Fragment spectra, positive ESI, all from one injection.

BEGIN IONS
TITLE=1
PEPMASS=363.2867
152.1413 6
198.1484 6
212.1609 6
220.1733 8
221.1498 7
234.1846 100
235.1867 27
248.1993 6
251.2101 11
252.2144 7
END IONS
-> Unassigned. It comes off at 697 s.

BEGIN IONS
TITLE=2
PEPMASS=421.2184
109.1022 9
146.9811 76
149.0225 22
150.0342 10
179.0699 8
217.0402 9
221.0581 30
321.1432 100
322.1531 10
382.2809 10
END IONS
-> Low-mass fragments fit 109.1022 C8H13+. It comes off at 673 s.

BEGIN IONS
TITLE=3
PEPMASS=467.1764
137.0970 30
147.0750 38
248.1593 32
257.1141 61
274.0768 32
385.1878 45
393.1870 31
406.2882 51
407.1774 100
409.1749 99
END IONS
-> Low-mass fragments fit 147.0750 C5H11N2O3+. It comes off at 629 s.

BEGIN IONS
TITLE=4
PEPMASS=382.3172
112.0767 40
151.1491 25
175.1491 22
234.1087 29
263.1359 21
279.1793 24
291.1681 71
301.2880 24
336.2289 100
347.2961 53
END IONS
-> Low-mass fragments fit 151.1491 C11H19+. It comes off at 718 s.

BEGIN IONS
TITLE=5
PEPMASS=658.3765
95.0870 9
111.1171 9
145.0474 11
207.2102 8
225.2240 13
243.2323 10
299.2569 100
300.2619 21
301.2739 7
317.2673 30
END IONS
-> Low-mass fragments fit 111.1171 C8H15+, 95.0870 C7H11+. It comes off at 650 s.

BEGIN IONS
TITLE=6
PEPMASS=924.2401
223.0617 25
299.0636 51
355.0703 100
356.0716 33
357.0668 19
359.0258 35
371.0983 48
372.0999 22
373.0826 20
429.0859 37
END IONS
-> Likely siloxane background ion. Estimated probability 0.95. It comes off at 663 s.

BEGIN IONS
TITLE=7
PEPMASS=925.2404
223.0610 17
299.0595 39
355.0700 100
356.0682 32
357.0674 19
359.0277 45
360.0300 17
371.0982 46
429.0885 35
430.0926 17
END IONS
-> Likely siloxane background ion. Estimated probability 0.95. It comes off at 671 s.

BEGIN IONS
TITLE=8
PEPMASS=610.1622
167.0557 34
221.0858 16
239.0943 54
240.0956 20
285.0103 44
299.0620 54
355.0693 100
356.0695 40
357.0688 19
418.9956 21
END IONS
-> Likely siloxane background ion. Estimated probability 0.95. It comes off at 719 s.

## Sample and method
Source given for the study: Colostethus panamansis
Mass spectrometer: maXis
Study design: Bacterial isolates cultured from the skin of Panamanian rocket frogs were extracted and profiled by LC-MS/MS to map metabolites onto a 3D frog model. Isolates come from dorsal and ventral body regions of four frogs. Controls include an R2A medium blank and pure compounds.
Extract: ethyl acetate
Medium: R2A broth
Setting: ventral skin
Study: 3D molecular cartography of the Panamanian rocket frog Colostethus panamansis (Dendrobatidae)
